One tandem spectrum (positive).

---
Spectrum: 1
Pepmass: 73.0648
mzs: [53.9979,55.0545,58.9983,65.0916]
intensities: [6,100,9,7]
label: [null,"C4H7+ loss of H2O",null,null]
Call: The ion is C4H9O+. Estimated probability 1.00. It comes off at 8.3 min.
Candidates for C4H8O [M+H]+, with the chance of each: 11% 2-methylpropanal, CC(C)C=O | 6% Butanone, CCC(C)=O | 83% none of these

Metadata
Source: Homo sapiens
MS platform: Q Exactive
Material: plasma
Clinical group: first episode psychosis
Dataset: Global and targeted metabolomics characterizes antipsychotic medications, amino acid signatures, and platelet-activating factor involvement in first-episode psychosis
